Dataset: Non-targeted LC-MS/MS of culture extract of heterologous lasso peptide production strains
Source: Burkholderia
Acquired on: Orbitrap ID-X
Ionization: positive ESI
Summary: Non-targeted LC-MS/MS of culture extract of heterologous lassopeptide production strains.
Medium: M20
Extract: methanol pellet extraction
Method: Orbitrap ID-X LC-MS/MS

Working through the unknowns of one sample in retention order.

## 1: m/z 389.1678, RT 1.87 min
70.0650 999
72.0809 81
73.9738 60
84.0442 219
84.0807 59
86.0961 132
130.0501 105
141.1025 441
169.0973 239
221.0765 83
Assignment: Candidate ion formulas, none certain: C15H25N4O8+ (score 0.28, explains 94%). By mass alone: 169.0973 C8H13N2O2+, 141.1025 C7H13N2O+, 130.0501 C5H8NO3+, 86.0961 C5H12N+, 84.0807 C5H10N+, 84.0442 C4H6NO+, 72.0809 C4H10N+, 70.0650 C4H8N+. Often a marker: 84.0442 (glutamate or glutamine fragment), 70.0650 (proline immonium); isomers are possible.

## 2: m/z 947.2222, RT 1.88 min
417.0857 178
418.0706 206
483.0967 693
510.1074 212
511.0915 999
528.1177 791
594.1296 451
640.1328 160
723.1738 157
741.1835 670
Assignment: Tentative composition C44H44NaO22+. Estimated probability 0.77.

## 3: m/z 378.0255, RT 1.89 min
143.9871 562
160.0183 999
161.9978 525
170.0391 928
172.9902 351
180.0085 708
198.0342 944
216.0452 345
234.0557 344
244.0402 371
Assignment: Unknown.

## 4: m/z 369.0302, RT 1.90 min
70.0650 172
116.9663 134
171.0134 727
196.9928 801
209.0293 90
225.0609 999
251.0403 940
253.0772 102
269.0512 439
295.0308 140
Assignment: By mass alone: 70.0650 C4H8N+. Often a marker: 70.0650 (proline immonium); isomers are possible.

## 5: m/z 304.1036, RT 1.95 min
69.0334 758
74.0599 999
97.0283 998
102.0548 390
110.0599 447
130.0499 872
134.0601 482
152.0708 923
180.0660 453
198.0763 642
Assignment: Tentative composition C12H18NO8+. Estimated probability 0.83.

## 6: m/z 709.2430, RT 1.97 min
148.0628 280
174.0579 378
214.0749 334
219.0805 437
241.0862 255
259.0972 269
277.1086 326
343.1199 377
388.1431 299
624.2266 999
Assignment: Candidate ion formulas, none certain: C36H41N2O11S+ (score 0.10, explains 96%).

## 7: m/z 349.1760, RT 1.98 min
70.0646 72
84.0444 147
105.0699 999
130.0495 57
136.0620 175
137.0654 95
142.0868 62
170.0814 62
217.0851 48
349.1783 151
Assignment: Tentative composition C18H25N2O5+. Estimated probability 0.64.

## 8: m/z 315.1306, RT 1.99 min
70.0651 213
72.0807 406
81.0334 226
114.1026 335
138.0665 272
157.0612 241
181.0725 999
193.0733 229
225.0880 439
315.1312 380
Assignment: C12H19N4O6+; most likely C12H18N4O6 as [M+H]+. No structure assigned. Estimated probability 0.84.

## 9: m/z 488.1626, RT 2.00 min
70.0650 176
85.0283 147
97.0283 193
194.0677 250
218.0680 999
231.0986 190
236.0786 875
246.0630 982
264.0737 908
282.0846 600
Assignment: By mass alone: 97.0283 C5H5O2+, 85.0283 C4H5O2+, 70.0650 C4H8N+. Often a marker: 70.0650 (proline immonium); isomers are possible.

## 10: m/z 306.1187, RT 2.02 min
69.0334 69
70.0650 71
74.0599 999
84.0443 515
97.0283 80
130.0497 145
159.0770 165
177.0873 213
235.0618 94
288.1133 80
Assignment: C12H20NO8+; most likely C12H19NO8 as [M+H]+. No structure assigned. Estimated probability 0.72.

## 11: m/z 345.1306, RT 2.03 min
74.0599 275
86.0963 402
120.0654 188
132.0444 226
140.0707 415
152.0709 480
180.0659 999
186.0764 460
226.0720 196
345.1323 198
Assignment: Tentative composition C14H21N2O8+. This ion alone may not settle the call. Estimated probability 0.60.

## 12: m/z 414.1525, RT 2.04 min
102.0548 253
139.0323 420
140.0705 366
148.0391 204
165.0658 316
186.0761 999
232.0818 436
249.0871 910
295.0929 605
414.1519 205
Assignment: Candidate ion formulas, none certain: C18H28N3O4S2+ (score 0.55, explains 100%). The first would be C18H27N3O4S2 as [M+H]+. By mass alone: 140.0705 C7H10NO2+, 102.0548 C4H8NO2+.

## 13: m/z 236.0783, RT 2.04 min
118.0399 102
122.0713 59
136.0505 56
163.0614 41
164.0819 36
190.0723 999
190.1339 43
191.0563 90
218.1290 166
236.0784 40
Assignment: Assigned ions: 191.0563 C8H7N4O2+, 190.0723 C8H8N5O+, 118.0399 C6H4N3+. C9H10N5O3+; most likely C9H9N5O3 as [M+H]+. No structure assigned. Estimated probability 0.88.

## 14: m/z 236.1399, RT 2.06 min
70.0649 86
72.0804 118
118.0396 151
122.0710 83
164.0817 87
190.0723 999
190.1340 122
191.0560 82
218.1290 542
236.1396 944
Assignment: Peaks explained: 218.1290 C12H16N3O+, 190.1340 C11H16N3+, 118.0396 C6H4N3+, 72.0804 C4H10N+. Tentative composition C12H18N3O2+.

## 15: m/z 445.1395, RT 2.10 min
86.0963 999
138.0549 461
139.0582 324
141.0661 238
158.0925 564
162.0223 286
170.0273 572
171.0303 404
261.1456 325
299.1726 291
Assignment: Candidate ion formulas, none certain: C17H25N4O8S+ (score 0.17, explains 96%). By mass alone: 158.0925 C6H12N3O2+, 141.0661 C6H9N2O2+, 138.0549 C7H8NO2+, 86.0963 C5H12N+. Often a marker: 86.0963 (leucine or isoleucine immonium); isomers are possible.
